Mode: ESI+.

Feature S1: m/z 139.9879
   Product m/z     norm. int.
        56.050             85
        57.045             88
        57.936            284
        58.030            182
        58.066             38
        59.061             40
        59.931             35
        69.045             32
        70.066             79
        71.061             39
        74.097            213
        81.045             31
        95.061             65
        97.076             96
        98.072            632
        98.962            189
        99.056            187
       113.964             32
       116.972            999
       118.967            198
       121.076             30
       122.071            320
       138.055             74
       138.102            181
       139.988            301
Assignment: Unknown. It comes off at 3.5 min.

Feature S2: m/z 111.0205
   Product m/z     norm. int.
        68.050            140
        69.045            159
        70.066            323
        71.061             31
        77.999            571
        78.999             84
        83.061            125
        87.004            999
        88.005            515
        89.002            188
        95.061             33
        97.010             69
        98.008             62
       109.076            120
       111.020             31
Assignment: No confident match or formula. It comes off at 3.5 min.

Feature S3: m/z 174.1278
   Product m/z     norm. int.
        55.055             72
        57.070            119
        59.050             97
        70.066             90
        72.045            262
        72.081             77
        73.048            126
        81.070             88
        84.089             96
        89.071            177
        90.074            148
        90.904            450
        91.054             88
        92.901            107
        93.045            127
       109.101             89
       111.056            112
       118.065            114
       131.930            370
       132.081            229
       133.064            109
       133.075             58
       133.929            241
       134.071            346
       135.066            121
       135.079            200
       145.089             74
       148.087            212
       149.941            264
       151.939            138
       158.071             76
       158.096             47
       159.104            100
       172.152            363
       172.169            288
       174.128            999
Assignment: Tentative composition C12H16N+. Some main peaks are unassigned, so the spectrum may be mixed. It comes off at 3.5 min.

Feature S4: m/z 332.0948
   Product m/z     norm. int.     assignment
        55.055            104        C4H7+
        57.071            213        C4H9+
        57.936             70
        58.066            266       C3H8N+
        67.055             70        C5H7+
        69.070            174        C5H9+
        81.070            208        C6H9+
        83.061             61
        83.086             86       C6H11+
        91.055            492        C7H7+
        93.070            185        C7H9+
        95.086            495       C7H11+
        97.065            152       C6H9O+
       107.086            297       C8H11+
       109.101            232       C8H13+
       119.086             77       C9H11+
       121.101            100       C9H13+
       124.087            248
       135.117            529
       149.133             60
       153.127             95
       165.113             70     C7H17O4+
       191.180            311
       192.182             61
       207.124            198     C9H19O5+
       226.879             98
       266.873            104
       268.848            312
       272.074             62  C9H15NNaO7+
       274.091            159  C9H17NNaO7+
       286.860            219
       291.864            357
       309.875             89
       314.084            475 C11H17NNaO8+
       330.197             81
       332.095            999    precursor
Assignment: Tentative composition C11H19NNaO9+. This spectrum alone may not be enough to confirm it. It comes off at 3.6 min.
Structure candidates for C11H19NO9 [M+Na]+, most likely first: N-acetylneuraminate, CC(=O)NC1C(O)CC(O)(C(=O)O)OC1C(O)C(O)CO, p=0.20; CC(O)C(O)C1OC(O)(C(=O)O)CC(O)C1NC(=O)CO, p=0.03; other, p=0.77

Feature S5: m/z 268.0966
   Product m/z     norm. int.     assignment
        55.055             26        C4H7+
        57.071             44
        67.055             33        C5H7+
        69.071             34
        71.050              8
        71.086             23
        73.029             39      C3H5O2+
        79.055             16        C6H7+
        81.071             44        C6H9+
        83.086             24
        93.070             18        C7H9+
        95.086             44
        97.101              9
        98.984             56
       107.086              9
       109.101             21
       121.101             16
       154.967             10
       172.977             16
       184.112            254     C13H14N+
       185.116             31
       212.107            250    C14H14NO+
       213.110             38
       240.102              9
       244.961             17
       251.200             18
       266.172             15
       268.096            999    precursor
Assignment: Tentative composition C16H14NO3+. Possibly formed in the source. It comes off at 3.6 min.

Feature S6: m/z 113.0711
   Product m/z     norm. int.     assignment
        54.035            142       C3H4N+
        56.050             31
        60.045             32
        68.050             78       C4H6N+
        69.034             71       C4H5O+
        69.071            102
        70.029             33
        70.066            321       C4H8N+
        71.061             79      C3H7N2+
        71.069             35
        72.081             48
        73.077             49
        79.055            123
        79.997             34
        83.061            999      C4H7N2+
        84.064             45
        85.077             80      C4H9N2+
        86.061             95      C4H8NO+
        88.005            173
        89.002            296
        90.001             34
        95.061            143      C5H7N2+
        96.081            124
        97.010             33
        97.077             35
        98.008             64
       111.092            315
       113.071             97    precursor
Assignment: C5H9N2O+; most likely C5H8N2O as [M+H]+. No structure assigned. It comes off at 3.6 min.
Structure candidates for C5H8N2O [M+H]+, most likely first: 2H-pyrimidin-1-ylmethanol, OCN1C=CC=NC1, p=0.05; 3-(2-oxoethylamino)propanenitrile, N#CCCNCC=O, p=0.05; other, p=0.90

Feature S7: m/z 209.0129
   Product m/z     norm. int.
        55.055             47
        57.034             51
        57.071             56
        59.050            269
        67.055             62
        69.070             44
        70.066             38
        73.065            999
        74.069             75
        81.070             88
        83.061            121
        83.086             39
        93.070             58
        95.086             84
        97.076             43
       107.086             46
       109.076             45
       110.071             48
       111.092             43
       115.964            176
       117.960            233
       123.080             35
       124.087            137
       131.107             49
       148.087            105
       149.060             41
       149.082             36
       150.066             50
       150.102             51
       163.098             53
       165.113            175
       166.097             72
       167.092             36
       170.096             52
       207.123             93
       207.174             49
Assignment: Low-mass fragments fit 73.065 C4H9O+. It comes off at 3.5 min.

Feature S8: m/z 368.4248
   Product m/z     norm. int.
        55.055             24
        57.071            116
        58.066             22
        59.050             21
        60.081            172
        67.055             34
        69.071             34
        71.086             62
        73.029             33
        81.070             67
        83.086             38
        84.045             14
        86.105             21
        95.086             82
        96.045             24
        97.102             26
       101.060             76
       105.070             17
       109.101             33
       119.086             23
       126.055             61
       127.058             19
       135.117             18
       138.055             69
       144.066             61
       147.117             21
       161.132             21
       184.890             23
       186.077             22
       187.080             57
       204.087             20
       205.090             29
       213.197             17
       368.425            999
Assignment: Tentative composition C25H54N+. It comes off at 3.6 min.

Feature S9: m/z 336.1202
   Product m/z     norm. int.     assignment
        55.055            136        C4H7+
        57.071            143        C4H9+
        67.055             77        C5H7+
        69.071            227        C5H9+
        70.003             16
        71.086             83       C5H11+
        72.081             16      C4H10N+
        79.055             32        C6H7+
        81.070            127        C6H9+
        83.086            165       C6H11+
        85.102             39       C6H13+
        86.060             27      C4H8NO+
        93.070             59        C7H9+
        95.086            118       C7H11+
        97.065             51       C6H9O+
        97.102            147       C7H13+
       100.076             35     C5H10NO+
       107.086             54       C8H11+
       109.101             64       C8H13+
       111.081             30      C7H11O+
       111.117             51       C8H15+
       114.092             48     C6H12NO+
       121.101             64       C9H13+
       123.117             29       C9H15+
       125.096             18      C8H13O+
       125.132             17
       128.107             26     C7H14NO+
       135.117             54      C10H15+
       139.112             18      C9H15O+
       142.123             16
       149.133             41
       163.148             21
       303.304             73
       308.088             23
       321.315            117
       336.120            999    precursor
Assignment: Tentatively Coumarin 314, CCOC(=O)c1cc2cc3c4c(c2oc1=O)CCCN4CCC3 (C18H19NO4, [M+Na]+). Another ion of the same compound would help confirm this. It comes off at 3.6 min.

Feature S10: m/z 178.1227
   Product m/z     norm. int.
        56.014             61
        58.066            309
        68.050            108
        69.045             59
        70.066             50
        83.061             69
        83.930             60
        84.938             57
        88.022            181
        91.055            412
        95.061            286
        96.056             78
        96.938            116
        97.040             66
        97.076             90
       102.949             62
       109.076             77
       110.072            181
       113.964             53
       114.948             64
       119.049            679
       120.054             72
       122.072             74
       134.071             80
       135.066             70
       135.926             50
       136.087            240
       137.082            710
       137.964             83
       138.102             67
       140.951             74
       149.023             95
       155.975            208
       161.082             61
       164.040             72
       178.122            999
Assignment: Composition C11H16NO+; not identified further. It comes off at 3.5 min.

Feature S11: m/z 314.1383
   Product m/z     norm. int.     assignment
        91.055             32
       184.112             61     C13H14N+
       212.107            129    C14H14NO+
       268.096            999   C16H14NO3+
       269.100            174
       286.107            131   C16H16NO4+
       312.326             33
Assignment: [M+H]+ of C18H19NO4, probably Coumarin 314, CCOC(=O)c1cc2cc3c4c(c2oc1=O)CCCN4CCC3. Class: Coumarins and derivatives. It comes off at 3.6 min.
Structure candidates for C18H19NO4 [M+H]+, most likely first: Coumarin 314, CCOC(=O)c1cc2cc3c4c(c2oc1=O)CCCN4CCC3, p=0.89; other, p=0.11

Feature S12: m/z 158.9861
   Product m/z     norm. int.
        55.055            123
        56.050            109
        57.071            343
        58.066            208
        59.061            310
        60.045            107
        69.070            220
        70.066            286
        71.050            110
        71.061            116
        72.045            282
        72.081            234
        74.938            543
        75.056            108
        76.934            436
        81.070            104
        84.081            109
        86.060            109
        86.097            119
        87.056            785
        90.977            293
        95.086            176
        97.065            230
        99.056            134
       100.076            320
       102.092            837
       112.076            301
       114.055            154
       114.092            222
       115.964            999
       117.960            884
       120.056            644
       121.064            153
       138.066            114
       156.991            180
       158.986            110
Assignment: No annotation. It comes off at 3.5 min.

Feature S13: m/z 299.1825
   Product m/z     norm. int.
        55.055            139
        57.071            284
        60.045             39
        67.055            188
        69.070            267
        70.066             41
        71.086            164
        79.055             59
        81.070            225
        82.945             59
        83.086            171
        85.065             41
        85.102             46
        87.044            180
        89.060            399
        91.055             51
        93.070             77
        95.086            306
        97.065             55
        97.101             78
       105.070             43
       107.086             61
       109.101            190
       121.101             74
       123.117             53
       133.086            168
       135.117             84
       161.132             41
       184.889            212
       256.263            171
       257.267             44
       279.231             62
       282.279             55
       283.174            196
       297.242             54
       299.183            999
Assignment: Low-mass fragments fit 161.132 C12H17+, 135.117 C10H15+, 133.086 C6H13O3+, 123.117 C9H15+, 121.101 C9H13+, 109.101 C8H13+, 107.086 C8H11+, 105.070 C8H9+, 97.101 C7H13+, 97.065 C6H9O+, 95.086 C7H11+, 93.070 C7H9+, 91.055 C7H7+, 89.060 C4H9O2+, 87.044 C4H7O2+, 85.102 C6H13+, 85.065 C5H9O+, 83.086 C6H11+, 81.070 C6H9+, 79.055 C6H7+, 71.086 C5H11+, 69.070 C5H9+, 67.055 C5H7+. It comes off at 3.6 min.

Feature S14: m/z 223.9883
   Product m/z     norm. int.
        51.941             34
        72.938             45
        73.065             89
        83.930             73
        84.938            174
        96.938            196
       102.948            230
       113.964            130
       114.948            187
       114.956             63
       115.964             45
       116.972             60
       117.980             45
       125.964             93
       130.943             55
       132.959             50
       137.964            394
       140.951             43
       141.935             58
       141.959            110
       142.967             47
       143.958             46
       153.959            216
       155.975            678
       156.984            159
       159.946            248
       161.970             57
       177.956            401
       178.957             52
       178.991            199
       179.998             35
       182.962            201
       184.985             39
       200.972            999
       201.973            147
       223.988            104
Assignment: Reads as inorganic or metal-containing ion. It comes off at 3.6 min.

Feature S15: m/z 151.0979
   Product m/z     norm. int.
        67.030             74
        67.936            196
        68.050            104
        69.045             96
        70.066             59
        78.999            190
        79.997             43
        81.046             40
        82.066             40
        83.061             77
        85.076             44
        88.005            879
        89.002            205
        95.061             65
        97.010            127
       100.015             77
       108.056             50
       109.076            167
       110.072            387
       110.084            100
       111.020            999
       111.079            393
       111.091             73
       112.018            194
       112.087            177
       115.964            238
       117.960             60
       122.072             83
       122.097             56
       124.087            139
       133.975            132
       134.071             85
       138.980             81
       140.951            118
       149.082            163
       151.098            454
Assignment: Tentative composition C7H11N4+. A better scan would help confirm this. Some main peaks are unassigned, so the spectrum may be mixed. It comes off at 3.5 min.

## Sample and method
Sample origin: Mus musculus
MS platform: Q Exactive
Sample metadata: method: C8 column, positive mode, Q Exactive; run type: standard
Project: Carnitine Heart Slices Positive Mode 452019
